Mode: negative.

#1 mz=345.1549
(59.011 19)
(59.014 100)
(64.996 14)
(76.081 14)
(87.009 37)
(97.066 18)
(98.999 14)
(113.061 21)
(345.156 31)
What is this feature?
Ion formula C16H25O8-; adduct and structure open. This scan alone may not settle the call. Estimated probability 0.96. The spectrum may be mixed. Observed at 10.0 min. Energy setting: 30.
Peak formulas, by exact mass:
  m/z 59.014 C2H3O2-
  m/z 87.009 C3H3O3-
  m/z 97.066 C6H9O-
  m/z 113.061 C6H9O2-
  m/z 345.156 precursor

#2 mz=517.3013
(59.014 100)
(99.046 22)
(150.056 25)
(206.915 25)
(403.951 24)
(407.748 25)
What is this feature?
Ion formula probably C26H45O10-. Another ion of the same compound would help confirm this. Estimated probability 0.60. The spectrum may be mixed. Observed at 10.0 min. Energy setting: 30.
Peak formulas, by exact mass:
  m/z 59.014 C2H3O2-
  m/z 99.046 C5H7O2-

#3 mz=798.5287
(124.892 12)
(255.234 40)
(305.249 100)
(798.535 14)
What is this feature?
Ion formula probably C43H77NO10P-. Estimated probability 0.62. Observed at 10.2 min. Energy setting: 30.
Peak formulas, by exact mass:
  m/z 255.234 C16H31O2-
  m/z 305.249 C20H33O2-
  m/z 798.535 precursor

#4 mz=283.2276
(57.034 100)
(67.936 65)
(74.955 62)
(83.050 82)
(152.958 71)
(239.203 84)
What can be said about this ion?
Ion formula probably C17H31O3-. The spectrum may be mixed. Observed at 9.9 min. Energy setting: 30.

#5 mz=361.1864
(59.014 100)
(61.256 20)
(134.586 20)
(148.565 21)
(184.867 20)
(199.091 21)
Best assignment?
Ion formula C17H29O8-; adduct and structure open. Some main peaks are unassigned, so the spectrum may be mixed. Observed at 10.2 min. Energy setting: 30.

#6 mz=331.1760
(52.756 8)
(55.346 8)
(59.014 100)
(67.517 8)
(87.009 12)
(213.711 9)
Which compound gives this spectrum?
Ion formula probably C16H27O7-. Estimated probability 0.66. The spectrum may be mixed. Observed at 10.1 min. Energy setting: 30.
Peak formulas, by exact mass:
  m/z 59.014 C2H3O2-
  m/z 87.009 C3H3O3-

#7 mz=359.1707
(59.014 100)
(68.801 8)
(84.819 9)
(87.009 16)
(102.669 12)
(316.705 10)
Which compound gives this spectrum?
Ion formula C17H27O8-; adduct and structure open. Estimated probability 0.95. Observed at 9.9 min. Energy setting: 30.
Peak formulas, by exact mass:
  m/z 59.014 C2H3O2-
  m/z 87.009 C3H3O3-

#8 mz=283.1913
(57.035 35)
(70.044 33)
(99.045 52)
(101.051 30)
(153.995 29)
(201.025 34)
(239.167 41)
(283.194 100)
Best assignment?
Ion formula C16H27O4-; adduct and structure open. This scan alone may not settle the call. The spectrum may be mixed. Observed at 9.9 min. Energy setting: 30.

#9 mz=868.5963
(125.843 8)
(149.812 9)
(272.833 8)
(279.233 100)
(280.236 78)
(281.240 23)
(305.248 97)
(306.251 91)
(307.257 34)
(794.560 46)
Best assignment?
Ion formula probably C48H85NO10P-. What was isolated is the M+2 isotope of that ion. Observed at 10.2 min. Energy setting: 30.

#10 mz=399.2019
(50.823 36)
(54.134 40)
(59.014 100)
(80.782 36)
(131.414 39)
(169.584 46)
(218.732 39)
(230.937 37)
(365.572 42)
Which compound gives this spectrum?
Ion formula C20H31O8-; adduct and structure open. This scan alone may not settle the call. Some main peaks are unassigned, so the spectrum may be mixed. The spectrum may be mixed. Observed at 9.8 min. Energy setting: 30.

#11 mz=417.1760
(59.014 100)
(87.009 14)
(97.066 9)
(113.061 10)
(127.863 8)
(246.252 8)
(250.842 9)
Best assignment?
Ion formula C19H29O10-; adduct and structure open. This scan alone may not settle the call. Estimated probability 0.96. The spectrum may be mixed. Observed at 10.0 min. Energy setting: 30.
Peak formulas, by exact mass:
  m/z 59.014 C2H3O2-
  m/z 87.009 C3H3O3-
  m/z 97.066 C6H9O-
  m/z 113.061 C6H9O2-

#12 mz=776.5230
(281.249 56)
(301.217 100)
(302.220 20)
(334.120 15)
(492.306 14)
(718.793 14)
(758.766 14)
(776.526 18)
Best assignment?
Ion C44H75NO8P-, likely [M-H]- of C44H76NO8P; structure open. Estimated probability 0.96. Observed at 10.1 min. Energy setting: 30.
Chance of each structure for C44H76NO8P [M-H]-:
  CCC=CCC=CCC=CCC=CCC=CCCCC(=O)OC(COC(=O)CCCCCCCC=CCCCCCCCC)COP(=O)(O)OCCNC 0.30
  CCC=CCC=CCC=CCC=CCC=CCCCC(=O)OCC(COP(=O)(O)OCCNC)OC(=O)CCCCCCCC=CCCCCCCCC 0.19
  something else 0.51
Peak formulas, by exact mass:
  m/z 281.249 C18H33O2-
  m/z 301.217 C20H29O2-
  m/z 776.526 precursor

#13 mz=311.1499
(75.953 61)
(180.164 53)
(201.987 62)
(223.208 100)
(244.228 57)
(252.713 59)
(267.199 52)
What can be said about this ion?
Ion formula probably C16H23O6-. Another ion of the same compound would help confirm this. The spectrum may be mixed. Observed at 10.1 min. Energy setting: 30.

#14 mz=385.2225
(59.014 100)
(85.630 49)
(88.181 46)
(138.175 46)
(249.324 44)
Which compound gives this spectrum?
Ion formula probably C20H33O7-. This scan alone may not settle the call. Some main peaks are unassigned, so the spectrum may be mixed. The spectrum may be mixed. Observed at 10.2 min. Energy setting: 30.

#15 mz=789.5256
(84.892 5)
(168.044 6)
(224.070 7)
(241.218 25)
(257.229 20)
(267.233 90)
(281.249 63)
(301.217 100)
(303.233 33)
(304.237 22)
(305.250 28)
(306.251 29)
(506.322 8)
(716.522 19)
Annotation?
Probably PE 40:7, C45H76NO8P, as [M-H]-. What was isolated is the M+1 isotope of that ion. Estimated probability 0.90. Observed at 10.0 min. Energy setting: 30.

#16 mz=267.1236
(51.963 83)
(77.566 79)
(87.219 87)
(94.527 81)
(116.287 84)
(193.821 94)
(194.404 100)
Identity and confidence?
Ion formula probably C14H19O5-. Another ion of the same compound would help confirm this. The spectrum may be mixed. Observed at 10.0 min. Energy setting: 30.

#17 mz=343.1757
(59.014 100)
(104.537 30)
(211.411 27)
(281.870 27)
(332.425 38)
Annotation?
Ion formula C17H27O7-; adduct and structure open. This scan alone may not settle the call. The spectrum may be mixed. Observed at 10.1 min. Energy setting: 30.

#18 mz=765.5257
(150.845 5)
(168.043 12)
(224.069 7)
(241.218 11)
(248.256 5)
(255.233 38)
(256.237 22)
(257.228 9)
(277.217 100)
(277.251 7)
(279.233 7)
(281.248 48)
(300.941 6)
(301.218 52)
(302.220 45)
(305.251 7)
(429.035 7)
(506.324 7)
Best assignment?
[M-H]- of C43H76NO8P; a weak lead is CCC=CCC=CCC=CCC=CCC=CCCCC(=O)OCC(COP(=O)(O)OCCN(C)C)OC(=O)CCCCCCCCCCCCCCC or something close to it. What was isolated is the M+1 isotope of that ion. Estimated probability 0.52. Observed at 9.8 min. Energy setting: 30.

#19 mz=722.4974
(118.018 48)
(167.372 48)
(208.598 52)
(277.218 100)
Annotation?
Tentatively the lipid PE 30:0 (C35H70NO8P, [M+CH3COO]-). Another ion of the same compound would help confirm this. Estimated probability 0.62. Observed at 10.2 min. Energy setting: 30.
Peak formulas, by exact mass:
  m/z 277.218 C18H29O2-

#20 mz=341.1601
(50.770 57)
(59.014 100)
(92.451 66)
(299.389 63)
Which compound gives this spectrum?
Ion formula C17H25O7-; adduct and structure open. This scan alone may not settle the call. The spectrum may be mixed. Observed at 9.9 min. Energy setting: 30.

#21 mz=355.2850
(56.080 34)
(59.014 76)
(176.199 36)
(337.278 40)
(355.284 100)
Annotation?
Ion formula C21H39O4-; adduct and structure open. The spectrum may be mixed. Observed at 9.8 min. Energy setting: 30.

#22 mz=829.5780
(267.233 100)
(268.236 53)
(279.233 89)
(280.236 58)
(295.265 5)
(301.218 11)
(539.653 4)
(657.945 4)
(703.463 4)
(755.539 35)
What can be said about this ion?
Ion formula probably C45H83NO10P-. Observed at 9.9 min. Energy setting: 30.

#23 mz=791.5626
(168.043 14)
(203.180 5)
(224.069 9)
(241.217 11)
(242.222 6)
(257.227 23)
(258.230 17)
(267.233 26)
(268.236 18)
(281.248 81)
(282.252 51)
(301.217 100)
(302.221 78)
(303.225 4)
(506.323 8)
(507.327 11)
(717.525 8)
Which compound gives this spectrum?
Ion formula C42H81NO10P-; adduct and structure open. What was isolated is the M+1 isotope of that ion. Estimated probability 0.96. The spectrum may be mixed. Observed at 9.9 min. Energy setting: 30.

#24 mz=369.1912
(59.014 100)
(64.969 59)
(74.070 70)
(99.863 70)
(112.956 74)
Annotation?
Ion formula probably C19H29O7-. Another ion of the same compound would help confirm this. The spectrum may be mixed. Observed at 10.1 min. Energy setting: 30.

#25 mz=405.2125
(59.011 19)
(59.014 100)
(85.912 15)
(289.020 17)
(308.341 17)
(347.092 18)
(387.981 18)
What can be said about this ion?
Ion formula probably C19H33O9-. This scan alone may not settle the call. Some main peaks are unassigned, so the spectrum may be mixed. The spectrum may be mixed. Observed at 10.1 min. Energy setting: 30.

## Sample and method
Sample origin: Caenorhabditis elegans
Acquired on: Thermo Orbitrap ID-X Tribrid
Preparation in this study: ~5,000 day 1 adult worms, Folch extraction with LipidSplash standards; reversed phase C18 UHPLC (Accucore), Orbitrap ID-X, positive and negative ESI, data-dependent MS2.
Sample metadata: medium: NGM plates with OP50, 51 mM NaCl; method: negative mode lipidomics, C18; genotype: wild type; time: day 1 adult; material: whole worms (day 1 adults)
Study: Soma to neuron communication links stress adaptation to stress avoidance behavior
